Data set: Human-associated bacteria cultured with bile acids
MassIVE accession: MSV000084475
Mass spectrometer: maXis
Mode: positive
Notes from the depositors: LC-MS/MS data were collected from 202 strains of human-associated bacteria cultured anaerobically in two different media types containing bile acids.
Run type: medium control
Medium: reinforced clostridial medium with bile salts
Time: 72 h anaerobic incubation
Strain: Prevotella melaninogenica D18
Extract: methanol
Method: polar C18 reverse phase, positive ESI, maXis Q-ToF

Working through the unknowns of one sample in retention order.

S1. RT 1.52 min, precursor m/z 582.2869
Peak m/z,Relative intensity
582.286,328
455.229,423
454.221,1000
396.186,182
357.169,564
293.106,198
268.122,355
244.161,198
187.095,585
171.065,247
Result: C25H40N7O9+; most likely C25H39N7O9 as [M+H]+. No structure assigned. This scan alone may not settle the call. (p = 0.70).
Peaks: 582.286 C25H40N7O9+ precursor | 268.122 C16H16N2O2+• | 171.065 C8H11O4+
Chance of each structure for C25H39N7O9 [M+H]+: CC(N)C(=O)NCC(=O)N1CCCC1C(=O)N1CC(O)CC1C(=O)NCC(=O)N1CCCC1C(=O)NC(C)C(=O)O (in silico) 10% | other 90%

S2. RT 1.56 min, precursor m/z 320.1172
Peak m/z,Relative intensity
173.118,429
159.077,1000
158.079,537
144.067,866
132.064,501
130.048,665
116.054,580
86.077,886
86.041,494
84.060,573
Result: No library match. Formula: undetermined.

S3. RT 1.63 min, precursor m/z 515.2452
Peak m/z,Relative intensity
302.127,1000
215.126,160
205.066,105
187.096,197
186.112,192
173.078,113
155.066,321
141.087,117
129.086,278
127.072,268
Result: C21H35N6O9+; most likely C21H34N6O9 as [M+H]+. No structure assigned. This scan alone may not settle the call. (p = 0.89).
Peaks: 302.127 C16H18N2O4+• | 215.126 C7H15N6O2+ | 187.096 C9H15O4+ | 186.112 C9H16NO3+ | 155.066 C3H11N2O5+
Chance of each structure for C21H34N6O9 [M+H]+: CC(C)C(NC(=O)C(N)CC(N)=O)C(=O)N1CCCC1C(=O)NCC(=O)NC(CCC(=O)O)C(=O)O (in silico) 11% | other 89%

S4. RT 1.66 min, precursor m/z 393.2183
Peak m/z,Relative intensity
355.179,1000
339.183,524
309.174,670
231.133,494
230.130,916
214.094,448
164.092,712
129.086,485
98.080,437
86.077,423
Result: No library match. Formula: undetermined.

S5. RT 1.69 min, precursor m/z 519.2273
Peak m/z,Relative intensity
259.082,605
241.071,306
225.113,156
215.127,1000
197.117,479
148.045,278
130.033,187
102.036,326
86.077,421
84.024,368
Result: Tentative composition C21H35N4O11+. This scan alone may not settle the call. (p = 0.71).
Peaks: 215.127 C11H19O4+ | 197.117 C11H17O3+

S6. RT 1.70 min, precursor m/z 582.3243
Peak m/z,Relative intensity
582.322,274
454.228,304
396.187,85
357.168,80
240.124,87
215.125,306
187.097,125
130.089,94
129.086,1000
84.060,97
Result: Composition C26H44N7O8+; not identified further. This scan alone may not settle the call.

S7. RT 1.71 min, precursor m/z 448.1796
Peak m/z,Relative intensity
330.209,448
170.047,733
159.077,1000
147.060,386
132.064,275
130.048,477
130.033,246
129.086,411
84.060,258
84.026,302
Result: Tentative composition C20H26N5O7+. This scan alone may not settle the call. (p = 0.56).
Peaks: 170.047 C10H6N2O+• | 159.077 C6H11N2O3+
Chance of each structure for C20H25N5O7 [M+H]+: NC(=O)CCC(NC(=O)C(CC(=O)O)NC(=O)C(N)Cc1c[nH]c2ccccc12)C(=O)O 12% | NC(=O)CC(NC(=O)C(CCC(=O)O)NC(=O)C(N)Cc1c[nH]c2ccccc12)C(=O)O 5% | NC(=O)CCC(NC(=O)C(Cc1c[nH]c2ccccc12)NC(=O)C(N)CC(=O)O)C(=O)O 3% | other 80%

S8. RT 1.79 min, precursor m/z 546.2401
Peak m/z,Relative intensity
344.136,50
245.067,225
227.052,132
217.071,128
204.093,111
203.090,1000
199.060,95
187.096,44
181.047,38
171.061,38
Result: C22H36N5O11+; most likely C22H35N5O11 as [M+H]+. No structure assigned. This scan alone may not settle the call. (p = 0.90).
Peaks: 245.067 C11H9N4O3+ | 227.052 C5H11N2O8+ | 199.060 C9H11O5+ | 187.096 C9H15O4+
Chance of each structure for C22H35N5O11 [M+H]+: CC(C)C(NC(=O)C(CC(=O)O)NC(=O)C(N)CCC(=O)O)C(=O)N1CCCC1C(=O)NC(CO)C(=O)O (in silico) 9% | CC(C)C(NC(=O)C(CCC(=O)O)NC(=O)C(N)CC(=O)O)C(=O)N1CCCC1C(=O)NC(CO)C(=O)O (in silico) 6% | other 85%

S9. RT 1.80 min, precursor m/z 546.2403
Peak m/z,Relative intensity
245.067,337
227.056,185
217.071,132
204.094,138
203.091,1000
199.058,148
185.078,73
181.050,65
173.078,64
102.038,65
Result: C22H36N5O11+; most likely C22H35N5O11 as [M+H]+. No structure assigned. This scan alone may not settle the call. (p = 0.83).
Peaks: 245.067 C11H9N4O3+ | 217.071 C9H13O6+ | 203.091 C9H15O5+ | 199.058 C7H9N3O4+•
Chance of each structure for C22H35N5O11 [M+H]+: CC(C)C(NC(=O)C(CCC(=O)O)NC(=O)C(N)CC(=O)O)C(=O)N1CCCC1C(=O)NC(CO)C(=O)O (in silico) 11% | CC(C)C(NC(=O)C(CC(=O)O)NC(=O)C(N)CCC(=O)O)C(=O)N1CCCC1C(=O)NC(CO)C(=O)O (in silico) 3% | other 86%

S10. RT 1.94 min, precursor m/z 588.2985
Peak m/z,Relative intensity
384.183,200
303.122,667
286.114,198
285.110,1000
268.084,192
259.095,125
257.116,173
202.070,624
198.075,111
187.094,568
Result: Tentative composition C24H42N7O10+. This scan alone may not settle the call. (p = 0.69).
Peaks: 384.183 C11H26N7O8+ | 303.122 C17H19O5+ | 285.110 C13H13N6O2+ | 257.116 C16H17O3+ | 202.070 C8H12NO5+

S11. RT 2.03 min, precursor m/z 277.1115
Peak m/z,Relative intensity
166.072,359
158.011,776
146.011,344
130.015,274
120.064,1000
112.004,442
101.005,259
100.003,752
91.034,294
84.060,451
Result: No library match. Formula: undetermined.

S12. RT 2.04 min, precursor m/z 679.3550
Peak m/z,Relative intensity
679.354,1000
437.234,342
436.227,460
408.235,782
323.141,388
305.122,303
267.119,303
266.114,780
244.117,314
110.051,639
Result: C29H47N10O9+; most likely C29H46N10O9 as [M+H]+. No structure assigned. This scan alone may not settle the call. (p = 0.77).
Peaks: 679.354 C29H47N10O9+ precursor | 244.117 C11H18NO5+
Chance of each structure for C29H46N10O9 [M+H]+: CC(C)CC(NC(=O)CNC(=O)C(CCC(N)=O)NC(=O)C(N)Cc1cnc[nH]1)C(=O)N1CCCC1C(=O)NC(CCC(N)=O)C(=O)O 33% | CCC(C)C(NC(=O)CNC(=O)C(CCC(N)=O)NC(=O)C(N)Cc1cnc[nH]1)C(=O)N1CCCC1C(=O)NC(CCC(N)=O)C(=O)O (in silico) 4% | other 63%

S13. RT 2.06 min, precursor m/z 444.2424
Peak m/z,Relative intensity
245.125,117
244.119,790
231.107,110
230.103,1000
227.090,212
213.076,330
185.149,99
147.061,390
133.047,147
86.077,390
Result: Tentative composition C19H34N5O7+. This scan alone may not settle the call. (p = 0.73)

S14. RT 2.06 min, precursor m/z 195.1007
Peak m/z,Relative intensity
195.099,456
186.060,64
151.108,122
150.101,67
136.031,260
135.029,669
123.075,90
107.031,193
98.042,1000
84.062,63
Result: Tentative composition C11H15O3+. This scan alone may not settle the call. Some main peaks are unassigned, so the spectrum may be mixed.

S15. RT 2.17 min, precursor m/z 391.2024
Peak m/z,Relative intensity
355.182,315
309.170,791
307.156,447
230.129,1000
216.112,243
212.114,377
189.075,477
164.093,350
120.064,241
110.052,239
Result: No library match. Formula: undetermined. Losses from the precursor: 2 H2O to 355.182.

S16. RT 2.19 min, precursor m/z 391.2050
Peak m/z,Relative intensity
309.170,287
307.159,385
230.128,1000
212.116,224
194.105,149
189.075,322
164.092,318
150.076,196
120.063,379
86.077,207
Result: Tentative composition C17H31N2O8+. This scan alone may not settle the call.

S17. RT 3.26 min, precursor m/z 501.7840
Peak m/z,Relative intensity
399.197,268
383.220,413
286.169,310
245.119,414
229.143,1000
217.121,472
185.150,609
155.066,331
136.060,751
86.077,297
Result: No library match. Formula: undetermined.

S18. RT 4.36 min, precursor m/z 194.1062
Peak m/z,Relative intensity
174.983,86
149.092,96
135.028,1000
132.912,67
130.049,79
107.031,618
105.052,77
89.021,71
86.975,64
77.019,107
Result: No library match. Formula: undetermined.

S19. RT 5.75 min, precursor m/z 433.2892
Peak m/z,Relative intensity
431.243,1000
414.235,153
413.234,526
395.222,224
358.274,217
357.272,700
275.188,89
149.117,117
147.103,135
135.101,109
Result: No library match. Formula: undetermined. Fragments with one fitting formula: 149.117 C7H17O3+, 135.101 C6H15O3+.

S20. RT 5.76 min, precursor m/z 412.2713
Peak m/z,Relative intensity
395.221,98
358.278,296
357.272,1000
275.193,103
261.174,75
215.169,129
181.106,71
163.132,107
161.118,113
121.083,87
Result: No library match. Formula: undetermined.

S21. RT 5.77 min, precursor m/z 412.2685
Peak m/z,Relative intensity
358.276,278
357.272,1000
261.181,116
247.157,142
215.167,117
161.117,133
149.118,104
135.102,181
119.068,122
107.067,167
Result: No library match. Formula: undetermined. Fragments with one fitting formula: 149.118 C7H17O3+, 135.102 C6H15O3+.

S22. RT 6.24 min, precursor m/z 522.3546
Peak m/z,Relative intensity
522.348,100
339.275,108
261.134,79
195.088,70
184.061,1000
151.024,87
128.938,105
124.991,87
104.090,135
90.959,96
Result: Tentative composition C26H53NO7P+. This scan alone may not settle the call. (p = 0.90).
Peaks: 184.061 C8H10NO4+

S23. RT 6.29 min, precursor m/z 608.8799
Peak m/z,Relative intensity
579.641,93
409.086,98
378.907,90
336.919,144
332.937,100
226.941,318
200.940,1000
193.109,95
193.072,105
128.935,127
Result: Likely inorganic or metal-containing ion. (p = 0.65)

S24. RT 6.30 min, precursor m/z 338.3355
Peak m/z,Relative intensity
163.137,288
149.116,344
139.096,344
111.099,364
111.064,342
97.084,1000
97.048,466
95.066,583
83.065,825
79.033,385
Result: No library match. Formula: undetermined.

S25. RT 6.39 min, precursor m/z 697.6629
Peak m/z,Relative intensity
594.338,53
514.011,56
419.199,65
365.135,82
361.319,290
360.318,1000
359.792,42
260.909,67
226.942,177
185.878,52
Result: Tentative composition C44H86N2NaO2+. This scan alone may not settle the call. Some main peaks are unassigned, so the spectrum may be mixed.

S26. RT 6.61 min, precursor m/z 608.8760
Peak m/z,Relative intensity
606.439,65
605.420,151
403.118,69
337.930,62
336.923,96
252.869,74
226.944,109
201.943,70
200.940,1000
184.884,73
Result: Likely inorganic or metal-containing ion. This scan alone may not settle the call. (p = 0.77)

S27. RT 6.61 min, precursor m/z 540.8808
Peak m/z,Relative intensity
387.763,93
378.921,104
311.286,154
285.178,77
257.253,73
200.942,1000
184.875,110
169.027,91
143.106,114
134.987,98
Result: Likely inorganic or metal-containing ion. (p = 0.65)

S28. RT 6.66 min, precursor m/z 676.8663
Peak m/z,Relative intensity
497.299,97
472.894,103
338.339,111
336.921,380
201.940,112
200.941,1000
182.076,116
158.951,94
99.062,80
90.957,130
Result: Likely inorganic or metal-containing ion. This scan alone may not settle the call. (p = 0.69)

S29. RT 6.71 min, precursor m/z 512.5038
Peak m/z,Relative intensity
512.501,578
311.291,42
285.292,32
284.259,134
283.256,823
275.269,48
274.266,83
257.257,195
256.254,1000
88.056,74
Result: Composition C32H66NO3+; not identified further. This scan alone may not settle the call. Some main peaks are unassigned, so the spectrum may be mixed.

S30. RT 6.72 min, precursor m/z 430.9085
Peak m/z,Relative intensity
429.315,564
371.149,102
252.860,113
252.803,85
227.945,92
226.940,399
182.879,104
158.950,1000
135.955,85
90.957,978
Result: Likely inorganic or metal-containing ion. (p = 0.80)
